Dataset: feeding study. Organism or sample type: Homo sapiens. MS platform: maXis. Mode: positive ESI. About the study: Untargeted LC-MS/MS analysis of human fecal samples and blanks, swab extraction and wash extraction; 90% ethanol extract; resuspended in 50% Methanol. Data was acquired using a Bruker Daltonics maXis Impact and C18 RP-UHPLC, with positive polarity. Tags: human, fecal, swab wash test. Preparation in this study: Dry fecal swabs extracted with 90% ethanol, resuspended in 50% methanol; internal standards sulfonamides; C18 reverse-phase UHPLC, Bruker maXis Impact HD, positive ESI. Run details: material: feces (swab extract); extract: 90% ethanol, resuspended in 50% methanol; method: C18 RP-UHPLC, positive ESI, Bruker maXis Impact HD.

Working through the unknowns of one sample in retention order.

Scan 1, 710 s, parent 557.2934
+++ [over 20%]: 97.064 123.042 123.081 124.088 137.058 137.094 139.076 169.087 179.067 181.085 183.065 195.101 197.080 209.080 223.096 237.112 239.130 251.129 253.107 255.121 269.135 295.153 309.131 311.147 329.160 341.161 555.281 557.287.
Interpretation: Tentative formulas, best first: C26H46NaO11+ (score 0.13, explains 100%). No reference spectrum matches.

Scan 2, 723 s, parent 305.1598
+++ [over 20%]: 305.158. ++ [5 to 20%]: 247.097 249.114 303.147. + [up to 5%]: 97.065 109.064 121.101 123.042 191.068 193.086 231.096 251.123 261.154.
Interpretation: Fragments with one fitting formula: 121.101 C9H13+. Tentative formulas, best first: C15H21N4O3+ (score 0.19, explains 79%). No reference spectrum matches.

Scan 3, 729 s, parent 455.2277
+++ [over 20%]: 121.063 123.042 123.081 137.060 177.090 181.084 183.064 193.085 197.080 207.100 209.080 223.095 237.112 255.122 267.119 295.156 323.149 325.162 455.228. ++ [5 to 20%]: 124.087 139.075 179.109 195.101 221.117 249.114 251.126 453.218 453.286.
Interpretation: Tentative composition C23H35O9+.
Annotated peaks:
- 123.042 = C7H7O2+
- 123.081 = C8H11O+
- 137.060 = C8H9O2+
- 139.075 = C8H11O2+
- 177.090 = C11H13O2+
- 181.084 = C10H13O3+
- 183.064 = C9H11O4+
- 193.085 = C11H13O3+
- 195.101 = C11H15O3+
- 197.080 = C10H13O4+
- 207.100 = C12H15O3+
- 209.080 = C11H13O4+
- 221.117 = C13H17O3+
- 223.095 = C12H15O4+
- 237.112 = C13H17O4+
- 249.114 = C14H17O4+
- 251.126 = C14H19O4+
- 255.122 = C13H19O5+
- 295.156 = C16H23O5+
- 323.149 = C17H23O6+
- 325.162 = C17H25O6+
- 455.228 = C23H35O9+ (precursor)

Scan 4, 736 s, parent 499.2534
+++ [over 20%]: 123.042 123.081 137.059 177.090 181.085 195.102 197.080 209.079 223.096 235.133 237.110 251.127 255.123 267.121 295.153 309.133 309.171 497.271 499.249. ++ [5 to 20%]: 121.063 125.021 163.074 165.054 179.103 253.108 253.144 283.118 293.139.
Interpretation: Tentative formulas, best first: C25H39O10+ (score 0.17, explains 96%). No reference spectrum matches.

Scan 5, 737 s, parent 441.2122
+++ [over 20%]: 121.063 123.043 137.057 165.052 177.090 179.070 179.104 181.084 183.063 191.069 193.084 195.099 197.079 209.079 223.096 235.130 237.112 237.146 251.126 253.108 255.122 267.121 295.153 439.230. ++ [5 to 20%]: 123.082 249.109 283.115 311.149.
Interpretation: Precursor loses C6H10O4 to 295.153. Fragments with one fitting formula: 123.082 C8H11O+. No confident formula. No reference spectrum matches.

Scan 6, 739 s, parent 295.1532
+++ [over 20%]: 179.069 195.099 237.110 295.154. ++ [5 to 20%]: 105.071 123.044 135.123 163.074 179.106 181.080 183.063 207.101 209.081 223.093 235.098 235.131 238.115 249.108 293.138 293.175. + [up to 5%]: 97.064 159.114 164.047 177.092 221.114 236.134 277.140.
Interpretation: Tentative composition C14H24NaO5+.
Structure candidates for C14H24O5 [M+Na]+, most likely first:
- 1,2-bis[(4S)-2,2-dimethyl-1,3-dioxolan-4-yl]but-3-en-2-ol, C=CC(O)(CC1COC(C)(C)O1)C1COC(C)(C)O1, p=16%
- not listed, p=84%
Annotated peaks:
- 97.064 = C6H9O+
- 105.071 = C8H9+
- 123.044 = C7H7O2+
- 163.074 = C8H12NaO2+
- 177.092 = C11H13O2+
- 179.069 = C8H12NaO3+
- 195.099 = C9H16NaO3+
- 221.114 = C11H18NaO3+
- 223.093 = C10H16NaO4+
- 235.131 = C12H20NaO3+
- 249.108 = C12H18NaO4+
- 295.154 = C14H24NaO5+ (precursor)

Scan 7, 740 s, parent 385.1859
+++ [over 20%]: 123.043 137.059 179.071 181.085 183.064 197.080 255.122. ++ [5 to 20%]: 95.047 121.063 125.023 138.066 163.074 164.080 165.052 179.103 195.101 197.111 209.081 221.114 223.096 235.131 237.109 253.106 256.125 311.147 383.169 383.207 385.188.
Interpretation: Tentative composition C17H30NaO8+.
Annotated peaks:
- 95.047 = C4H8NaO+
- 125.023 = C6H5O3+
- 165.052 = C7H10NaO3+
- 179.071 = C10H11O3+
- 179.103 = C9H16NaO2+
- 195.101 = C11H15O3+
- 209.081 = C11H13O4+
- 221.114 = C11H18NaO3+
- 223.096 = C10H16NaO4+
- 237.109 = C11H18NaO4+
- 253.106 = C11H18NaO5+

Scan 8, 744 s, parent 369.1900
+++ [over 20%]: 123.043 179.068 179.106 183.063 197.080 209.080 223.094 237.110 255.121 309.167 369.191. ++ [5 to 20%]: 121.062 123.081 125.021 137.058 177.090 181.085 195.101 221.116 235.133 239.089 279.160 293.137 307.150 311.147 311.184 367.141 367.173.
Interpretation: Precursor loses C2H4O2 to 309.167. No confident formula. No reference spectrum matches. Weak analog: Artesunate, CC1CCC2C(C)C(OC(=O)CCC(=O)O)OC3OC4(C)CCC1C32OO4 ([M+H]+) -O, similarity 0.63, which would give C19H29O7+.

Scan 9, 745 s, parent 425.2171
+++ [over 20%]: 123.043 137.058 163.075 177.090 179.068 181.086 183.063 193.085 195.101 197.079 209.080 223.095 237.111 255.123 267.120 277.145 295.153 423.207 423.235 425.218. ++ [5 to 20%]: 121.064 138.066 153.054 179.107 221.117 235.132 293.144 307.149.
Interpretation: Ion C20H34NaO8+, likely [M+Na]+ of C20H34O8; structure open. This scan alone may not settle the call.
Annotated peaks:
- 137.058 = C6H10NaO2+
- 153.054 = C8H9O3+
- 163.075 = C10H11O2+
- 179.068 = C8H12NaO3+
- 179.107 = C11H15O2+
- 181.086 = C10H13O3+
- 255.123 = C13H19O5+
- 307.149 = C15H24NaO5+
- 425.218 = C20H34NaO8+ (precursor)

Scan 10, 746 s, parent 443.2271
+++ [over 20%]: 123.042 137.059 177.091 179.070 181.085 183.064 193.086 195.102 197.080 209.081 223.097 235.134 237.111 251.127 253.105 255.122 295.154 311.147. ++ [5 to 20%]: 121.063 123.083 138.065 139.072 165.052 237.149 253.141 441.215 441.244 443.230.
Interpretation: Tentative composition C20H36NaO9+. This scan alone may not settle the call.
Annotated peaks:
- 121.063 = C6H10NaO+
- 123.042 = C5H8NaO2+
- 139.072 = C6H12NaO2+
- 165.052 = C7H10NaO3+
- 177.091 = C11H13O2+
- 179.070 = C10H11O3+
- 181.085 = C10H13O3+
- 193.086 = C11H13O3+
- 195.102 = C11H15O3+
- 223.097 = C12H15O4+
- 235.134 = C14H19O3+
- 237.149 = C14H21O3+
- 251.127 = C12H20NaO4+
- 253.105 = C11H18NaO5+
- 295.154 = C14H24NaO5+
- 311.147 = C14H24NaO6+
- 443.230 = C20H36NaO9+ (precursor)

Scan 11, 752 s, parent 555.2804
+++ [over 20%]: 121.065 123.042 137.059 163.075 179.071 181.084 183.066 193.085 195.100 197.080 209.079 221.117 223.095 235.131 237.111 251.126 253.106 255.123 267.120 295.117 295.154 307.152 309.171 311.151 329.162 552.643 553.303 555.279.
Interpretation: Tentative formulas, best first: C28H43O11+ (score 0.13, explains 90%). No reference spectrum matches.

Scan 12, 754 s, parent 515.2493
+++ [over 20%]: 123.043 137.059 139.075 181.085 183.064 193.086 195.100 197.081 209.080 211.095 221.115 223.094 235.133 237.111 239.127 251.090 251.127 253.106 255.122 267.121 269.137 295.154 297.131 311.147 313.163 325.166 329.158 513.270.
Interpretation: Tentative formulas, best first: C25H39O11+ (score 0.22, explains 96%). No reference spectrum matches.

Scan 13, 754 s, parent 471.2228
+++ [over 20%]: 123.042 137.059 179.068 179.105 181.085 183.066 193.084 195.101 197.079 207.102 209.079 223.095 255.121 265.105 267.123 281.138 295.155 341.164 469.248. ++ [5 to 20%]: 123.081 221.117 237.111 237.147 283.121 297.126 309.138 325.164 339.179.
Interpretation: Precursor loses C5H8O4 to 339.179, C6H10O4 to 325.164. No confident formula. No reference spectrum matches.

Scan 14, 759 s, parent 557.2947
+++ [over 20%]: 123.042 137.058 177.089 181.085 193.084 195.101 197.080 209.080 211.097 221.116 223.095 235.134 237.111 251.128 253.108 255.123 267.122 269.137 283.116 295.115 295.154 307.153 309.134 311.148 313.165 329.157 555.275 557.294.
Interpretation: Tentative formulas, best first: C26H46NaO11+ (score 0.12, explains 100%). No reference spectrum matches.

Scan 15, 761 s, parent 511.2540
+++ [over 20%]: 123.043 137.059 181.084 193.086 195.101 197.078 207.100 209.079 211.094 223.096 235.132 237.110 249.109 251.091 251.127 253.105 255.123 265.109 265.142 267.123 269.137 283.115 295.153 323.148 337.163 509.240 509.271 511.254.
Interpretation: Tentative formulas, best first: C26H39O10+ (score 0.35, explains 90%). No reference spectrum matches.
